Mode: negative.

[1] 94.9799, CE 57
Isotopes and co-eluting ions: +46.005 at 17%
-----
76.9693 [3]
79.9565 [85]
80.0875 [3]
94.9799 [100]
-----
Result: Best ion formula, uncertain: CH3O3S-. (p = 0.54). Elutes at 2.0 min.
Structure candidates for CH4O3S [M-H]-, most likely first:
Methanesulfonic acid, CS(=O)(=O)O: 48%
other: 52%

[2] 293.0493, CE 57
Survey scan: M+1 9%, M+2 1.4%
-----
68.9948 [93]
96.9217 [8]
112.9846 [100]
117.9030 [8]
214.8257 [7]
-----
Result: Reads as inorganic or metal-containing ion. (p = 0.65). Elutes at 2.0 min.

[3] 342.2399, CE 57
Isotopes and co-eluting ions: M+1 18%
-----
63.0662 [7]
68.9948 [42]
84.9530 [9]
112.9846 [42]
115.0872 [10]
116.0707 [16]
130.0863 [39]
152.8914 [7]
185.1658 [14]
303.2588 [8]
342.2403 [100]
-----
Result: C17H32N3O4-; most likely C17H33N3O4 as [M-H]-. No structure assigned. Elutes at 2.0 min.

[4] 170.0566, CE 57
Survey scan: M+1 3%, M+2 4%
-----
71.0243 [25] = C2H3N2O- loss of C4H5NO2
73.0397 [26] = C2H5N2O- loss of C4H3NO2
96.0082 [32] = C4H2NO2- loss of C2H6N2O
98.0240 [47] = C4H4NO2- loss of C2H4N2O
99.0193 [24] = C3H3N2O2- loss of C3H5NO
109.0399 [29] = C5H5N2O- loss of CH3NO2
110.0238 [22] = C5H4NO2- loss of CH4N2O
111.0191 [100] = C4H3N2O2- loss of C2H5NO
127.0508 [22] = C5H7N2O2- loss of HNCO
152.0459 [30] = C6H6N3O2- loss of H2O
153.0303 [27] = C6H5N2O3- loss of NH3
170.0561 [84] = precursor
-----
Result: Tentatively 2-(3,6-dioxopiperazin-2-yl)acetamide, NC(=O)CC1NC(=O)CNC1=O or a related isomer (C6H9N3O3, [M-H]-). Class: Carboxylic acids and derivatives. (p = 0.56). Elutes at 2.0 min.
Structure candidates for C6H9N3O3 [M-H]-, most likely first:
2-(3,6-dioxopiperazin-2-yl)acetamide, NC(=O)CC1NC(=O)CNC1=O: 56%
3,7-dioxo-1,4-diazepane-5-carboxamide, NC(=O)C1CC(=O)NCC(=O)N1: 7%
1,4,7-triazonane-2,5,8-trione, O=C1CNC(=O)CNC(=O)CN1: 5%
other: 32%

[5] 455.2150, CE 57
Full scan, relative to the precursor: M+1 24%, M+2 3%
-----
82.0293 [12] = C4H4NO-
127.0864 [6] = C6H11N2O-
183.1133 [38] = C9H15N2O2-
189.0622 [6] = C5H9N4O4-
200.2444 [7]
227.1037 [100] = C10H15N2O4-
306.6907 [6]
361.6918 [8]
-----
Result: Best ion formula, uncertain: C20H31N4O8-. (p = 0.81). Elutes at 2.0 min.

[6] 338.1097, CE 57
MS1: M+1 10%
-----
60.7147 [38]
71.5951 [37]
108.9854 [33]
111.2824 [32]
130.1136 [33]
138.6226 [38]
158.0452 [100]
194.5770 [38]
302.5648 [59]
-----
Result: Best ion formula, uncertain: C12H20NO10-. A better scan would help confirm this. Much of the strong signal is not assigned to this ion. Elutes at 2.0 min.

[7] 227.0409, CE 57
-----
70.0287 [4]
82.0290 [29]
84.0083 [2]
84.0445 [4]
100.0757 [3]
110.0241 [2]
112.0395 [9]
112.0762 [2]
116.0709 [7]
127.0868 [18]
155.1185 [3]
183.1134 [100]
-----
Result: Ion formula C7H7N4O5-; adduct and structure open. This ion alone may not settle the call. The spectrum may be mixed. Elutes at 1.9 min.

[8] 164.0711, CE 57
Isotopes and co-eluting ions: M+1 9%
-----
52.1386 [11]
54.5164 [10]
72.0080 [39] = C2H2NO2- loss of C7H8
78.3513 [11]
91.8240 [12]
92.5843 [12]
96.7750 [15]
147.0446 [100] = C9H7O2- loss of NH3
152.5609 [12]
164.0711 [72] = precursor
-----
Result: C9H11NO2, seen as [M-H]-; assigned to Phenylalanine, NC(Cc1ccccc1)C(=O)O. Class: Carboxylic acids and derivatives. (p = 0.97). Elutes at 2.0 min.
Structure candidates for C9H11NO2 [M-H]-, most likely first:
Phenylalanine, NC(Cc1ccccc1)C(=O)O: 97%
other: 3%

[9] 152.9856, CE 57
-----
71.0129 [5] = C3H3O2- loss of H2O3S
79.9564 [25]
80.9643 [100] = HO3S- loss of C3H4O2
152.9852 [22] = precursor
-----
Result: [M-H]- of C3H6O5S; best candidate, uncertain: 3-Sulfopropanoic acid, O=C(O)CCS(=O)(=O)O. Class: Organic sulfonic acids and derivatives. (p = 0.58). Elutes at 1.9 min.
Structure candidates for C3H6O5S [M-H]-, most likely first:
3-Sulfopropanoic acid, O=C(O)CCS(=O)(=O)O: 58%
3-hydroxy-2-oxopropane-1-sulfonic acid, O=C(CO)CS(=O)(=O)O: 5%
other: 37%

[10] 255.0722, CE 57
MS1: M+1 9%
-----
75.0078 [100] = C2H3O3-
89.0235 [11] = C3H5O3-
160.9777 [10]
208.8540 [9]
248.7420 [9]
-----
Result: Best ion formula, uncertain: C8H15O9-. (p = 0.88). Elutes at 2.0 min.
Structure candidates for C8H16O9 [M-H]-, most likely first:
2,3,4,5,6,7,8-heptahydroxyoctanoic acid, O=C(O)C(O)C(O)C(O)C(O)C(O)C(O)CO: 28%
other: 72%

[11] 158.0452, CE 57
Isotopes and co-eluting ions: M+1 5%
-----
99.9248 [20]
114.0553 [100] = C5H8NO2- loss of CO2
158.0448 [17] = precursor
-----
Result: C6H8NO4-; most likely C6H9NO4 as [M-H]-. No structure assigned. (p = 0.80). Elutes at 2.0 min.

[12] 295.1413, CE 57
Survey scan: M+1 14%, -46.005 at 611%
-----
72.0939 [21]
84.0099 [28] = C3H2NO2-
108.8722 [24]
169.0975 [39] = C8H13N2O2-
183.1121 [31] = C9H15N2O2-
227.1034 [61] = C10H15N2O4- loss of C3H4N2
235.7742 [23]
249.1353 [100] = C12H17N4O2- loss of CH2O2
280.9275 [20]
-----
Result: Best ion formula, uncertain: C13H19N4O4-. (p = 0.52). Elutes at 2.0 min.

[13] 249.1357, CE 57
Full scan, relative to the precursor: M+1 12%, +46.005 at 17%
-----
67.0292 [22] = C3H3N2-
83.0240 [2]
84.0081 [2]
93.0450 [9] = C5H5N2-
111.0191 [6] = C4H3N2O2-
112.0271 [3]
140.0707 [2]
155.0823 [3]
167.0817 [3]
169.0977 [93] = C8H13N2O2- loss of C4H4N2
181.0979 [7] = C9H13N2O2- loss of C3H4N2
206.1291 [7] = C11H16N3O- loss of HNCO
249.1357 [100] = precursor
-----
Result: Tentatively Cyclo(histidyl-leucyl), CC(C)CC1NC(=O)C(Cc2cnc[nH]2)NC1=O or a related isomer (C12H18N4O2, [M-H]-). Class: Carboxylic acids and derivatives. (p = 0.67). Elutes at 2.0 min.
Structure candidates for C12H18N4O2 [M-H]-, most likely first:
Cyclo(histidyl-leucyl), CC(C)CC1NC(=O)C(Cc2cnc[nH]2)NC1=O: 67%
other: 33%

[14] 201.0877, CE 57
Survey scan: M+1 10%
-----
58.0288 [5] = C2H4NO-
80.9643 [100]
88.0395 [75] = C3H6NO2-
115.0868 [47] = C5H11N2O- loss of C3H2O3
159.0769 [6] = C6H11N2O3- loss of C2H2O
201.0876 [35] = precursor
-----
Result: Ion formula C8H13N2O4-; adduct and structure open. Class: Carboxylic acids and derivatives. (p = 1.00). Elutes at 2.0 min.

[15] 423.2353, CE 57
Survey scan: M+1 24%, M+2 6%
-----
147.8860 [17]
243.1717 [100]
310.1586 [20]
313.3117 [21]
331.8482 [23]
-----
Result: Precursor loses C6H12O6 to 243.1717. Formula candidates: C23H35O7- (52% of fragment height). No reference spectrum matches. Elutes at 2.0 min.

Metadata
Instrument: Thermo Q Exactive HF hybrid Orbitrap
Sample metadata: dose: 20 µM; medium: Brain Heart Infusion; treatment: Zolmitriptan; material: bacterial growth medium; run type: medium control
Study: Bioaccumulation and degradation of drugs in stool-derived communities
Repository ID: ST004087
